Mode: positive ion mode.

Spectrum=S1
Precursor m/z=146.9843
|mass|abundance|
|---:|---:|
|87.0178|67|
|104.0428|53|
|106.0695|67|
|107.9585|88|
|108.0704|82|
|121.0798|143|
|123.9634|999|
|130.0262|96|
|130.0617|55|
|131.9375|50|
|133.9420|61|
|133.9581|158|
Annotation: Likely inorganic or metal-containing ion. Retention 9.0 min.

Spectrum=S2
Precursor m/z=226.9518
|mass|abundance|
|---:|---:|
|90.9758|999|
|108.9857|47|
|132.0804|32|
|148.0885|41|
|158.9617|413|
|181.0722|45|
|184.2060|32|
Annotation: Likely inorganic or metal-containing ion. Retention 9.2 min.

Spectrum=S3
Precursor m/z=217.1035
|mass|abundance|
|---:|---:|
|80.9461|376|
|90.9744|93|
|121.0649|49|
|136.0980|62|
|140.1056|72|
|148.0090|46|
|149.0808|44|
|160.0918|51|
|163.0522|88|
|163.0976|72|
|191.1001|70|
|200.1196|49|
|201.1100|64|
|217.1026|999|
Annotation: Likely inorganic or metal-containing ion. This scan alone may not settle the call. Retention 9.0 min.

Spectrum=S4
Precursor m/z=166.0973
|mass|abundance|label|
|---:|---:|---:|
|124.0863|722|C6H10N3+|
|125.0741|67||
|148.0852|30||
|166.0967|999|C8H12N3O+ (precursor)|
Annotation: Likely formula C8H11N3O ([M+H]+, ion C8H12N3O+). This scan alone may not settle the call. Retention 9.5 min.

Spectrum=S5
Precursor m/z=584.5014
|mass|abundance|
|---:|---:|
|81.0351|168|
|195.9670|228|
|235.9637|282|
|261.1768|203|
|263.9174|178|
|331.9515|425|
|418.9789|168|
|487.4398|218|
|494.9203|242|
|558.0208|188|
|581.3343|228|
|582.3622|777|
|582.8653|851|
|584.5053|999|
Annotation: The ion is C36H67NNaO3+. Another ion of the same compound would help confirm this. Much of the strong signal is not assigned to this ion. Retention 9.4 min.

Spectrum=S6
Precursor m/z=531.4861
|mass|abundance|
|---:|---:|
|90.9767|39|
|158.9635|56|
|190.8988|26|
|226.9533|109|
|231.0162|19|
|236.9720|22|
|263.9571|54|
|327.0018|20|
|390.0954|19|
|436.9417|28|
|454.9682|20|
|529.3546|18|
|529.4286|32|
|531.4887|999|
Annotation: The ion is C32H64N2NaO2+. Another ion of the same compound would help confirm this. Retention 9.6 min.

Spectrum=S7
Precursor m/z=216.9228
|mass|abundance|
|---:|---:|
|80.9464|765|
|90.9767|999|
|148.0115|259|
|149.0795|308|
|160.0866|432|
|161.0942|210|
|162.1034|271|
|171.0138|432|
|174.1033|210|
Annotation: Likely salt cluster ion: C2O2ClF3Na3+. This scan alone may not settle the call. Retention 9.0 min.

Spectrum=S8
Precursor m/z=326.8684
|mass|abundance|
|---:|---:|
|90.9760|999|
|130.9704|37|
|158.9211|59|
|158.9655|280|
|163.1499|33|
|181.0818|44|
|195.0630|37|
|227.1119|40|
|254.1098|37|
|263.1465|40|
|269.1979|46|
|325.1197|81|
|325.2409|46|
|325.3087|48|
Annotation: Likely inorganic or metal-containing ion. This scan alone may not settle the call. Retention 9.4 min.

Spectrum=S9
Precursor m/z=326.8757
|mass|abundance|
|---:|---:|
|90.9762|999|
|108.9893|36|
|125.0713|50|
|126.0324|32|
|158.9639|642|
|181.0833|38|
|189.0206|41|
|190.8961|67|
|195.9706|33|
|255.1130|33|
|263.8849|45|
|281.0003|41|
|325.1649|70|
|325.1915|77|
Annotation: Likely inorganic or metal-containing ion. Retention 9.2 min.

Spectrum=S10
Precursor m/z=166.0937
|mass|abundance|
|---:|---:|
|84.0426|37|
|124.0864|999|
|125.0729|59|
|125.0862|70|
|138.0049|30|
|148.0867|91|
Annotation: Ion formula probably C10H13O2+. The selected precursor is its M+1 isotope peak. Retention 9.5 min.

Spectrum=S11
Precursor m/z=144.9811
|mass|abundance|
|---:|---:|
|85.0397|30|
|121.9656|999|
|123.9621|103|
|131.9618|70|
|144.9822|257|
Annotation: Likely inorganic or metal-containing ion. Retention 9.3 min.

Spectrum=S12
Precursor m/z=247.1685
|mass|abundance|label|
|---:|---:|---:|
|80.9490|45||
|107.9606|37||
|124.0865|999|C6H10N3+|
|125.0462|49||
|126.1101|33||
|129.8498|45||
|148.0866|142|C8H10N3+|
|149.0801|39||
|165.1176|89||
|188.0918|52|C9H10N5+|
|188.1183|37||
|203.1310|33||
|206.1415|96|C10H16N5+|
|247.1664|139|C12H19N6+ (precursor)|
Annotation: Ion formula probably C12H19N6+. This scan alone may not settle the call. Retention 9.0 min.

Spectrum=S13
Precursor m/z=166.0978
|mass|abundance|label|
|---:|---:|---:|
|124.0858|953|C6H10N3+|
|125.0682|45||
|125.0866|112||
|126.1268|30||
|148.0876|106|C8H10N3+|
|149.0719|92|C8H9N2O+|
|166.0980|999|C8H12N3O+ (precursor)|
Annotation: Likely formula C8H11N3O ([M+H]+, ion C8H12N3O+). Retention 9.1 min.
Candidates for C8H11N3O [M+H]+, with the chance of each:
9% N-(2,5-dimethylpyrimidin-4-yl)acetamide, CC(=O)Nc1nc(C)ncc1C (in silico)
4% CC(=O)Nc1cnc(C)nc1C (in silico)
4% CC(=O)Nc1nc(C)cnc1C (in silico)
83% other

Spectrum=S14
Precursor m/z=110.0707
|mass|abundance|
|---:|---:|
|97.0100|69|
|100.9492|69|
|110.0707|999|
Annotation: Ion formula probably C5H8N3+. This scan alone may not settle the call. Retention 9.7 min.

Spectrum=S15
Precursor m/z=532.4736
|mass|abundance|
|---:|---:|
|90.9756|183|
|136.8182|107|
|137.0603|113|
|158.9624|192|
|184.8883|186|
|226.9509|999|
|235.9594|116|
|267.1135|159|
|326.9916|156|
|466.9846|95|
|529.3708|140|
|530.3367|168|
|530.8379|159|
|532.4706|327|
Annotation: The ion is C32H63NNaO3+. Another ion of the same compound would help confirm this. Much of the strong signal is not assigned to this ion. Retention 9.2 min.

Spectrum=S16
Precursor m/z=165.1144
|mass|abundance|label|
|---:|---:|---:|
|82.0215|35||
|83.0580|85||
|84.0415|57||
|107.0564|91||
|108.0044|46||
|123.0978|77||
|123.1372|35||
|124.0871|999|C6H10N3+|
|125.0723|88||
|125.0923|93||
|148.0852|274||
|149.0909|50||
|165.1127|565|C8H13N4+ (precursor)|
Annotation: Ion formula probably C8H13N4+. This scan alone may not settle the call. Retention 9.6 min.

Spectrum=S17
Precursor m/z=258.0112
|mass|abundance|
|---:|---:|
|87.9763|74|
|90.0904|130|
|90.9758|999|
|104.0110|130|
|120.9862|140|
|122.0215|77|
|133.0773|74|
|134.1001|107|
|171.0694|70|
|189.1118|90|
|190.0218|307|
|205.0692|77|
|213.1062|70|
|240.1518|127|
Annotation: Likely inorganic or metal-containing ion. This scan alone may not settle the call. Retention 9.4 min.

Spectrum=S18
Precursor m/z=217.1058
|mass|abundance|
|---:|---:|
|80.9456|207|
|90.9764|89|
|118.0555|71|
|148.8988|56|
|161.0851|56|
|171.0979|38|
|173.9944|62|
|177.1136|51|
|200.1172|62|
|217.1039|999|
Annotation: Likely inorganic or metal-containing ion. This scan alone may not settle the call. Retention 9.1 min.

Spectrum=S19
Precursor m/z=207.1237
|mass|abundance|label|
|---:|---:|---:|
|80.9458|49||
|103.9054|75||
|124.0887|54||
|140.9734|63||
|147.0894|63||
|148.0882|148||
|149.0870|110||
|150.0581|96||
|164.1136|63||
|165.1130|999|C8H13N4+|
|166.0993|143||
|167.0173|56||
|180.1406|80||
|189.0917|63||
Annotation: Likely formula C10H14N4O ([M+H]+, ion C10H15N4O+). This scan alone may not settle the call. Retention 9.5 min.

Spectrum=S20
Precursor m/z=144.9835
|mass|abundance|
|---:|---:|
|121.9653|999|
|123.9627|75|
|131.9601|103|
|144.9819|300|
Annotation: Ion formula probably C5H2N2NaS+. The call may need more than this one scan. Much of the strong signal is not assigned to this ion. Retention 9.7 min.

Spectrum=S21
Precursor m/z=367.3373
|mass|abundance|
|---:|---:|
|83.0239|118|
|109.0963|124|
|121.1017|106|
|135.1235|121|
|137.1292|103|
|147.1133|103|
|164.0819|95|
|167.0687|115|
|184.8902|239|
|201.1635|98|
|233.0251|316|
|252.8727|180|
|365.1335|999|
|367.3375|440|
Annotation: Ion formula probably C27H43+. This scan alone may not settle the call. Much of the strong signal is not assigned to this ion. Retention 9.0 min.

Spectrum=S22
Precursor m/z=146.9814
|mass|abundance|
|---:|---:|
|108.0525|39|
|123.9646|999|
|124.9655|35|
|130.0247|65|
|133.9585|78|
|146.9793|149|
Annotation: Likely inorganic or metal-containing ion. Retention 9.3 min.

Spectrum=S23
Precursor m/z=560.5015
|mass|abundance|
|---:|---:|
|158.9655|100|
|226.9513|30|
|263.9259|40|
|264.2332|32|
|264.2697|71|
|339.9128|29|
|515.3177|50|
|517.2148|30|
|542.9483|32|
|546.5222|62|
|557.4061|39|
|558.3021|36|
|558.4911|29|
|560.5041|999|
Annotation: Ion formula probably C36H66NO3+. This scan alone may not settle the call. Retention 9.8 min.

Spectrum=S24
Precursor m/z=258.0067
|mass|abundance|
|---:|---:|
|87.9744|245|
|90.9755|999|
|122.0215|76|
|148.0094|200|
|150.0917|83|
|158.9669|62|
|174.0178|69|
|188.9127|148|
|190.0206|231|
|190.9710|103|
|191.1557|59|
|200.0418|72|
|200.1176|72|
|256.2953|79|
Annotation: Likely inorganic or metal-containing ion. This scan alone may not settle the call. Retention 9.6 min.

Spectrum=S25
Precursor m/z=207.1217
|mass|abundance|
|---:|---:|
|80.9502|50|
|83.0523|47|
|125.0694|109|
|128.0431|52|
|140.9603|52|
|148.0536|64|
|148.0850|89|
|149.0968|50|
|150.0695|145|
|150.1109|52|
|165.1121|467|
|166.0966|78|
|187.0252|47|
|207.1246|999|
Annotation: Neutral losses: C2H2O to 165.1121. Retention 9.0 min.

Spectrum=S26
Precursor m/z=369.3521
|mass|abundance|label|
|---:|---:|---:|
|95.0845|90|C7H11+|
|109.0998|127||
|111.1181|70|C8H15+|
|119.0842|103||
|123.1164|89|C9H15+|
|135.1158|203|C10H15+|
|147.1159|260|C11H15+|
|149.1321|74|C11H17+|
|161.1309|276||
|163.1469|84||
|175.1485|126|C13H19+|
|233.2276|71|C17H29+|
|259.2450|82||
|369.3513|999|C27H45+ (precursor)|
Annotation: The ion is C27H45+. Class: Steroids and steroid derivatives. Retention 9.5 min.

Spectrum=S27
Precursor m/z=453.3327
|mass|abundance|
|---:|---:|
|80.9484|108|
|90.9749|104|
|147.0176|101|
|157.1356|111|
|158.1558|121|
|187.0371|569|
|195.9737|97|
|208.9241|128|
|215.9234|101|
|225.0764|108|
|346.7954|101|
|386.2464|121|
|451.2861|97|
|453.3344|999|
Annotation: Ion formula probably C30H45O3+. This scan alone may not settle the call. Retention 9.1 min.

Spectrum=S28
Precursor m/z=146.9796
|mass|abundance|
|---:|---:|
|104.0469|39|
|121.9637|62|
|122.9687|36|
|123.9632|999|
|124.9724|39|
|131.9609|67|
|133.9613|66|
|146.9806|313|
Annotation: Likely inorganic or metal-containing ion. Retention 9.7 min.

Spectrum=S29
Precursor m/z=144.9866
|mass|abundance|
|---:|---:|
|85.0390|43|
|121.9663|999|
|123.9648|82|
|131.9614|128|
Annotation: Likely inorganic or metal-containing ion. Retention 9.1 min.

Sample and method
Sample origin: Homo sapiens
Instrument: impact
Clinical group: healthy
Material: feces
Time: day 18
Method: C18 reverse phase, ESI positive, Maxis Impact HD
Extract: ethanol-water (9:1)
Project: Malawi Legume Study
